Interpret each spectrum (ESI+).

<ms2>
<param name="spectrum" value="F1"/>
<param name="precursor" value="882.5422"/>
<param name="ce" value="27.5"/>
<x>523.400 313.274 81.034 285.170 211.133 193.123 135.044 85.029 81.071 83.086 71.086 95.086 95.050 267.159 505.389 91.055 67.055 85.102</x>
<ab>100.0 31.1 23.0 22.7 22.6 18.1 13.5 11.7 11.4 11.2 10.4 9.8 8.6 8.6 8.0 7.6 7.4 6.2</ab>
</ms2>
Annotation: Ion C43H80NO17+, likely [M+NH4]+ of C43H76O17; structure open.
Annotated peaks: 67.055 = C5H7+; 71.086 = C5H11+; 81.034 = C5H5O+; 81.071 = C6H9+; 83.086 = C6H11+; 85.029 = C4H5O2+; 85.102 = C6H13+; 91.055 = C7H7+; 95.050 = C6H7O+; 95.086 = C7H11+; 135.044 = C8H7O2+; 193.123 = C12H17O2+; 211.133 = C12H19O3+; 267.159 = C15H23O4+; 285.170 = C15H25O5+; 313.274 = C19H37O3+; 505.389 = C31H53O5+; 523.400 = C31H55O6+

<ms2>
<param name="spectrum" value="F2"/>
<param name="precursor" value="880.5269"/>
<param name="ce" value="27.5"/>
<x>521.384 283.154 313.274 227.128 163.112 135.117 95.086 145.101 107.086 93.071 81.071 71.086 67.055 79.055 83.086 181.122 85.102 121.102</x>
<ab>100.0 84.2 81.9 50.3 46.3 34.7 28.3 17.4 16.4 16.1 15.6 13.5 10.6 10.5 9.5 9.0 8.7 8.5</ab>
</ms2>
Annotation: Ion C43H78NO17+, likely [M+NH4]+ of C43H74O17; structure open.
Annotated peaks: 67.055 = C5H7+; 71.086 = C5H11+; 79.055 = C6H7+; 81.071 = C6H9+; 83.086 = C6H11+; 85.102 = C6H13+; 93.071 = C7H9+; 95.086 = C7H11+; 107.086 = C8H11+; 121.102 = C9H13+; 135.117 = C10H15+; 145.101 = C11H13+; 163.112 = C11H15O+; 181.122 = C11H17O2+; 227.128 = C12H19O4+; 283.154 = C15H23O5+; 313.274 = C19H37O3+; 521.384 = C31H53O6+

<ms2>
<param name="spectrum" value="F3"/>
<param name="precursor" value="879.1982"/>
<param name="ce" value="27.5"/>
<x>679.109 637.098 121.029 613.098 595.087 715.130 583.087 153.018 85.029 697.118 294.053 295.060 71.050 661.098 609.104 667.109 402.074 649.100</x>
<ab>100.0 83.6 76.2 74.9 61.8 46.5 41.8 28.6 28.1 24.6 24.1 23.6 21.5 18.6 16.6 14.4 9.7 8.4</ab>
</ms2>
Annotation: Best ion formula, uncertain: C42H39O21+.
Annotated peaks: 71.050 = C4H7O+; 85.029 = C4H5O2+; 121.029 = C7H5O2+; 153.018 = C7H5O4+; 294.053 = C17H10O5+•; 295.060 = C17H11O5+; 583.087 = C31H19O12+; 595.087 = C32H19O12+; 609.104 = C33H21O12+; 613.098 = C32H21O13+; 637.098 = C34H21O13+; 667.109 = C35H23O14+; 697.118 = C36H25O15+; 715.130 = C36H27O16+

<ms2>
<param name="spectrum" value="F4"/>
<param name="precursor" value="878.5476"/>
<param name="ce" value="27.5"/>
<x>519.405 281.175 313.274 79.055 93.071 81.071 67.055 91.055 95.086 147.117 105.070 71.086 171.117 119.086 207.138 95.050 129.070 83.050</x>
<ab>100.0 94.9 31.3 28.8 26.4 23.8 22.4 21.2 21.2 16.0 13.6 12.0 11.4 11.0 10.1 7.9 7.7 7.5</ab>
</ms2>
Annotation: Ion C44H80NO16+, likely [M+NH4]+ of C44H76O16; structure open.
Annotated peaks: 67.055 = C5H7+; 71.086 = C5H11+; 79.055 = C6H7+; 81.071 = C6H9+; 83.050 = C5H7O+; 91.055 = C7H7+; 93.071 = C7H9+; 95.050 = C6H7O+; 95.086 = C7H11+; 105.070 = C8H9+; 119.086 = C9H11+; 129.070 = C10H9+; 147.117 = C11H15+; 171.117 = C13H15+; 207.138 = C13H19O2+; 281.175 = C16H25O4+; 313.274 = C19H37O3+; 519.405 = C32H55O5+

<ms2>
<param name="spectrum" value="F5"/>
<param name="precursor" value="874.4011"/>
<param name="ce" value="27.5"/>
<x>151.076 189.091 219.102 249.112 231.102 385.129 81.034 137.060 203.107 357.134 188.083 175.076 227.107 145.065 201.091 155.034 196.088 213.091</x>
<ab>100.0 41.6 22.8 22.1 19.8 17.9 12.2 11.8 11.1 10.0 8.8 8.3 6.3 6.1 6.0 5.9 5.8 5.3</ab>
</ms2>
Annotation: Low-mass fragments fit 155.034 C7H7O4+, 81.034 C5H5O+. No confident formula. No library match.

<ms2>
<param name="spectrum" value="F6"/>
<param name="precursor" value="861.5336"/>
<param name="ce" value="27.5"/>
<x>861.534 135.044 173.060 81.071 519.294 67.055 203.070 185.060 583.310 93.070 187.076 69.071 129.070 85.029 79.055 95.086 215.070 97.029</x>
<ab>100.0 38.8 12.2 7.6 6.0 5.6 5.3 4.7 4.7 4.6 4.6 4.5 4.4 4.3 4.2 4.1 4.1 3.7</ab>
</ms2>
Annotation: Low-mass fragments fit 129.070 C10H9+, 97.029 C5H5O2+, 95.086 C7H11+, 93.070 C7H9+, 85.029 C4H5O2+, 81.071 C6H9+, 79.055 C6H7+. No confident formula. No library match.

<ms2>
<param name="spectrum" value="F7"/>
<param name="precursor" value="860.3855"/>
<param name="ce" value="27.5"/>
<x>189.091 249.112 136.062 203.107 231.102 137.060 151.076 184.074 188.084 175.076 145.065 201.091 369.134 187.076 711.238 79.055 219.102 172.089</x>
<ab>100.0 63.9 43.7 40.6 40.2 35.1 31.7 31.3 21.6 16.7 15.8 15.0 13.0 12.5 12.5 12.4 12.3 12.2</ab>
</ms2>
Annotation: Low-mass fragments fit 151.076 C9H11O2+, 136.062 C5H6N5+, 79.055 C6H7+. No confident formula. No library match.

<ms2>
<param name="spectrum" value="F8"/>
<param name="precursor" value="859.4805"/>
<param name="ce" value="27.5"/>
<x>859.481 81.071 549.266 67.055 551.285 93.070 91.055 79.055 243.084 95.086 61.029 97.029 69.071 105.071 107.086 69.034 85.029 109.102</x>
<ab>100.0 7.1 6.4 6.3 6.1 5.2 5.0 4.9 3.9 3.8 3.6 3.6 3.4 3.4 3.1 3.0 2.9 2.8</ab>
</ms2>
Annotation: Low-mass fragments fit 109.102 C8H13+, 107.086 C8H11+, 105.071 C8H9+, 97.029 C5H5O2+, 95.086 C7H11+, 93.070 C7H9+, 91.055 C7H7+, 85.029 C4H5O2+. No confident formula. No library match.

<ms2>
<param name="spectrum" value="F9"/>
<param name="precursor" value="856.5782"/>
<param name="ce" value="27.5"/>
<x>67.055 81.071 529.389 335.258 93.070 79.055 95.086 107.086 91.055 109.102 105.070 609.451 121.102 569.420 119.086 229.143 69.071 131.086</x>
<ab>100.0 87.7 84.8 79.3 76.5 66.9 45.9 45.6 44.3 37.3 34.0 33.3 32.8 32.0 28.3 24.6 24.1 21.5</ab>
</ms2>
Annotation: Low-mass fragments fit 131.086 C10H11+, 121.102 C9H13+, 119.086 C9H11+, 109.102 C8H13+, 107.086 C8H11+, 105.070 C8H9+, 95.086 C7H11+, 93.070 C7H9+, 91.055 C7H7+, 81.071 C6H9+, 79.055 C6H7+. No confident formula. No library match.

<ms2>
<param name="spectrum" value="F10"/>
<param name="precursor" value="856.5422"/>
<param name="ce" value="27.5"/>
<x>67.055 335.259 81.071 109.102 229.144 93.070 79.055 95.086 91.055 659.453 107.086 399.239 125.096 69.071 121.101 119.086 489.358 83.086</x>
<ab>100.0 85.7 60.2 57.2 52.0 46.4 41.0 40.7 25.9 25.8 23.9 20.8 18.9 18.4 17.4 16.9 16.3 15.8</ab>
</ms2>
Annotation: Low-mass fragments fit 125.096 C8H13O+, 121.101 C9H13+, 119.086 C9H11+, 109.102 C8H13+, 107.086 C8H11+, 95.086 C7H11+, 93.070 C7H9+, 91.055 C7H7+, 83.086 C6H11+, 81.071 C6H9+. No confident formula. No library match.

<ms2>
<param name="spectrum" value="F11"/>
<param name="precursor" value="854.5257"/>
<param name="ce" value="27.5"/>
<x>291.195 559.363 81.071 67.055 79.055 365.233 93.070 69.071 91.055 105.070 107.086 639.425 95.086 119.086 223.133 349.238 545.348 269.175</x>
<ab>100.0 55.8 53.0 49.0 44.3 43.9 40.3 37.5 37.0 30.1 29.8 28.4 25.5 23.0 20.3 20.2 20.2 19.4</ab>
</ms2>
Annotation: Low-mass fragments fit 119.086 C9H11+, 107.086 C8H11+, 105.070 C8H9+, 95.086 C7H11+, 93.070 C7H9+, 91.055 C7H7+, 81.071 C6H9+, 79.055 C6H7+. No confident formula. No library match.

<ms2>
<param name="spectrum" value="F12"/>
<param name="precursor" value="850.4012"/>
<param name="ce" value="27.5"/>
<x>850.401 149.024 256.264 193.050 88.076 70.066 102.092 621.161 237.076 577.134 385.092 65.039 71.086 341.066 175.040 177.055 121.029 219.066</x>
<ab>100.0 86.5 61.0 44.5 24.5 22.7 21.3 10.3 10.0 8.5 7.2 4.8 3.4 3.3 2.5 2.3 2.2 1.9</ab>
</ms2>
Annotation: Low-mass fragments fit 102.092 C5H12NO+, 88.076 C4H10NO+. No confident formula. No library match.

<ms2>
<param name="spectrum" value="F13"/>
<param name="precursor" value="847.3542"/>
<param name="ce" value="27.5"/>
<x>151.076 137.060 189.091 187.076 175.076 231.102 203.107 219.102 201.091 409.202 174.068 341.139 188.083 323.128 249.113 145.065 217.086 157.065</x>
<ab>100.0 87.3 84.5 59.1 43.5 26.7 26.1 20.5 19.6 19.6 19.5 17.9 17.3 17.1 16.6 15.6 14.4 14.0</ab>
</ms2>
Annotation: No confident formula. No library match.

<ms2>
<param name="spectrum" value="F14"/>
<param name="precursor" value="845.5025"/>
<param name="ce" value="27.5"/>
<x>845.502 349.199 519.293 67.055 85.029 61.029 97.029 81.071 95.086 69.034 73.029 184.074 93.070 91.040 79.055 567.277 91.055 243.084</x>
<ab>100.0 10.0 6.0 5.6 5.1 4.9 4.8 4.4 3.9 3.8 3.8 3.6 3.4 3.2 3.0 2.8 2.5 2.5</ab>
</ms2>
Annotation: Low-mass fragments fit 97.029 C5H5O2+, 95.086 C7H11+, 93.070 C7H9+, 91.055 C7H7+, 91.040 C3H7O3+, 85.029 C4H5O2+, 81.071 C6H9+, 79.055 C6H7+. No confident formula. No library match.

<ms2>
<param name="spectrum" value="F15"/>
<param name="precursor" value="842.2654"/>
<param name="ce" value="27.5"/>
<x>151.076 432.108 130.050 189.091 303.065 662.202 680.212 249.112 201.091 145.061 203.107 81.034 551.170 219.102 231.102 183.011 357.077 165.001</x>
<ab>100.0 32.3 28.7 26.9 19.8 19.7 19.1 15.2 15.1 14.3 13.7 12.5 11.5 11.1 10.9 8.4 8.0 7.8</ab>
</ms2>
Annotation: Mass differences fit C6H10O5 to 680.212, C6H12O6 to 662.202. Low-mass fragments fit 145.061 C5H9N2O3+, 130.050 C5H8NO3+, 81.034 C5H5O+. No confident formula. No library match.

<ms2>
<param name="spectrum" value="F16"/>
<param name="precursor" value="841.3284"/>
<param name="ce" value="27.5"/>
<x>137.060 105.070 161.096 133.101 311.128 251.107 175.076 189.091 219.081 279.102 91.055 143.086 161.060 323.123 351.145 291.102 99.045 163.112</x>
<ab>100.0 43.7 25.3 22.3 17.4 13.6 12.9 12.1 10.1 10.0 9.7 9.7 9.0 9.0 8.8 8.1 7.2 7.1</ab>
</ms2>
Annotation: Low-mass fragments fit 163.112 C11H15O+, 143.086 C11H11+, 133.101 C10H13+, 105.070 C8H9+, 99.045 C5H7O2+, 91.055 C7H7+. No confident formula. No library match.

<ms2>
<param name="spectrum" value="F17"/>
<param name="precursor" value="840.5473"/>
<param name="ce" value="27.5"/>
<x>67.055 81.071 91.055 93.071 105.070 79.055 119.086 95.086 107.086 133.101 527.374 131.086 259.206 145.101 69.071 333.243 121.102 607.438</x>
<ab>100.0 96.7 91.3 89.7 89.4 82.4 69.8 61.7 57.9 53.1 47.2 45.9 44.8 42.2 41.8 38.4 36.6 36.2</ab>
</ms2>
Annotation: Low-mass fragments fit 145.101 C11H13+, 133.101 C10H13+, 131.086 C10H11+, 121.102 C9H13+, 119.086 C9H11+, 107.086 C8H11+, 105.070 C8H9+, 95.086 C7H11+, 93.071 C7H9+, 91.055 C7H7+. No confident formula. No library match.

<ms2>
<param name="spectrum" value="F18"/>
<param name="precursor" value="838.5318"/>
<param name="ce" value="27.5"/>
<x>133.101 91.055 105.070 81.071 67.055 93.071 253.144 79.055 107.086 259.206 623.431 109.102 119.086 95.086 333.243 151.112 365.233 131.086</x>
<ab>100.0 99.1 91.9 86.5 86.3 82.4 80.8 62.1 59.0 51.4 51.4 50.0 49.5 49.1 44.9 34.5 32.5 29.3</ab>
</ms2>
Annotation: Best ion formula, uncertain: C45H76NO13+.
Annotated peaks: 67.055 = C5H7+; 79.055 = C6H7+; 81.071 = C6H9+; 91.055 = C7H7+; 93.071 = C7H9+; 95.086 = C7H11+; 105.070 = C8H9+; 107.086 = C8H11+; 109.102 = C8H13+; 119.086 = C9H11+; 131.086 = C10H11+; 133.101 = C10H13+; 151.112 = C10H15O+; 253.144 = C14H21O4+; 259.206 = C18H27O+; 333.243 = C21H33O3+; 365.233 = C21H33O5+

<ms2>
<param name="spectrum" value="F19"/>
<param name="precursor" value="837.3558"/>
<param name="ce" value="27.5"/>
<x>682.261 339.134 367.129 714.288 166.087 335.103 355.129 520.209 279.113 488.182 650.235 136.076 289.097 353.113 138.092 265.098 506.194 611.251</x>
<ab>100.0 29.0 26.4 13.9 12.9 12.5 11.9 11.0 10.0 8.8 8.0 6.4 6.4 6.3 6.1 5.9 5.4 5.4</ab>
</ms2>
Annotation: Ion C42H53N4O14+, likely [M+H]+ of C42H52N4O14; structure open.
Annotated peaks: 136.076 = C8H10NO+; 138.092 = C8H12NO+; 166.087 = C9H12NO2+; 265.098 = C16H13N2O2+; 279.113 = C17H15N2O2+; 289.097 = C18H13N2O2+; 335.103 = C19H15N2O4+; 339.134 = C19H19N2O4+; 353.113 = C19H17N2O5+; 355.129 = C19H19N2O5+; 367.129 = C20H19N2O5+; 488.182 = C27H26N3O6+; 506.194 = C27H28N3O7+; 520.209 = C28H30N3O7+; 650.235 = C33H36N3O11+; 682.261 = C34H40N3O12+; 714.288 = C35H44N3O13+

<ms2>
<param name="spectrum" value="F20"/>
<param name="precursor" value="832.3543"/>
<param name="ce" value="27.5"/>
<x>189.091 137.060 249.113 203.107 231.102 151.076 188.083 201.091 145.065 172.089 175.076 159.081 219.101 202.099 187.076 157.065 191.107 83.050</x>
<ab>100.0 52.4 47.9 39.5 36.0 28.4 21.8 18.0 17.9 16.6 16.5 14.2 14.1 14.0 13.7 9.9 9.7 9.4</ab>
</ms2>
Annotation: Low-mass fragments fit 83.050 C5H7O+. No confident formula. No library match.

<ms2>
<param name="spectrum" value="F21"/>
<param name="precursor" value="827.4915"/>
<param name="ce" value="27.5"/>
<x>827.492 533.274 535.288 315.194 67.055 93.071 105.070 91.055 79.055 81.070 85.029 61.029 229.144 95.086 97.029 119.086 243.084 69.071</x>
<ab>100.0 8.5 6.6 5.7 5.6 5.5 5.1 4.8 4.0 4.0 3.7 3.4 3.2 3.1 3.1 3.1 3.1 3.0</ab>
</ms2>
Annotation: Low-mass fragments fit 119.086 C9H11+, 105.070 C8H9+, 97.029 C5H5O2+, 95.086 C7H11+, 93.071 C7H9+, 91.055 C7H7+, 85.029 C4H5O2+, 81.070 C6H9+, 79.055 C6H7+. No confident formula. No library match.

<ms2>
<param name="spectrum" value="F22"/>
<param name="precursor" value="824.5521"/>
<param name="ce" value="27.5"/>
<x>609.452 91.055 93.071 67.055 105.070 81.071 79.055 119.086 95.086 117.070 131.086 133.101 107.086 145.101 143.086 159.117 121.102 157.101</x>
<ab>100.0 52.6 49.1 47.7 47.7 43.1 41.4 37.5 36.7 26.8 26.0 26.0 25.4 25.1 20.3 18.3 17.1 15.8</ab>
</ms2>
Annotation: Best ion formula, uncertain: C45H78NO12+.
Annotated peaks: 67.055 = C5H7+; 79.055 = C6H7+; 81.071 = C6H9+; 91.055 = C7H7+; 93.071 = C7H9+; 95.086 = C7H11+; 105.070 = C8H9+; 107.086 = C8H11+; 117.070 = C9H9+; 119.086 = C9H11+; 121.102 = C9H13+; 131.086 = C10H11+; 133.101 = C10H13+; 143.086 = C11H11+; 145.101 = C11H13+; 157.101 = C12H13+; 159.117 = C12H15+

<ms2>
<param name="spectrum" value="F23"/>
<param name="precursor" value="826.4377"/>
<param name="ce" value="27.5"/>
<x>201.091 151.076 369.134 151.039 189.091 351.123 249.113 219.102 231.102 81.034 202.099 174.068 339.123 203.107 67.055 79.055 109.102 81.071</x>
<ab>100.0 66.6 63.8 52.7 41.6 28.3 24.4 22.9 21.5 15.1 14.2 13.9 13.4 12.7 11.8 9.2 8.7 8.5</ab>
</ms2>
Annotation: Low-mass fragments fit 109.102 C8H13+, 79.055 C6H7+. No confident formula. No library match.

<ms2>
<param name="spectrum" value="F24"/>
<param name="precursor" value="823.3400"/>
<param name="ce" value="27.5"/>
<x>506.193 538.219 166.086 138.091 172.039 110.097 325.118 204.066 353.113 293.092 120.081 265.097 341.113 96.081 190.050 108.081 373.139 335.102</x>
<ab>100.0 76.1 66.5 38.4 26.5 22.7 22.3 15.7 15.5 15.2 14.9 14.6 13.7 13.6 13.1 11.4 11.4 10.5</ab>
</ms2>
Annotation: Ion C41H51N4O14+, likely [M+H]+ of C41H50N4O14; structure open. Class: Tetrapyrroles and derivatives.
Annotated peaks: 96.081 = C6H10N+; 108.081 = C7H10N+; 110.097 = C7H12N+; 120.081 = C8H10N+; 138.091 = C8H12NO+; 166.086 = C9H12NO2+; 172.039 = C10H6NO2+; 190.050 = C10H8NO3+; 204.066 = C11H10NO3+; 265.097 = C16H13N2O2+; 293.092 = C17H13N2O3+; 325.118 = C18H17N2O4+; 341.113 = C18H17N2O5+; 353.113 = C16H19NO8+•; 373.139 = C19H21N2O6+; 506.193 = C27H28N3O7+; 538.219 = C28H32N3O8+

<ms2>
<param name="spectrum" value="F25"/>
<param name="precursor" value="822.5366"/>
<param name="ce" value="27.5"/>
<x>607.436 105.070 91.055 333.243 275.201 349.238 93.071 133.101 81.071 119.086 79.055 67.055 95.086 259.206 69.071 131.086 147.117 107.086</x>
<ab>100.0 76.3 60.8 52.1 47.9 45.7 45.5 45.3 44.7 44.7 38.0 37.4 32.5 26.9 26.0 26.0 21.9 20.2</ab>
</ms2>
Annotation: Low-mass fragments fit 147.117 C11H15+, 133.101 C10H13+, 131.086 C10H11+, 119.086 C9H11+, 107.086 C8H11+, 105.070 C8H9+, 95.086 C7H11+, 93.071 C7H9+, 91.055 C7H7+, 79.055 C6H7+. No confident formula. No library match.

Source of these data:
Species named by the depositors: Zanthoxylum armatum
MS platform: Q Exactive
Title: Reference metabolome of Zanthoxylum armatum, several tissues, redundant spectra removed
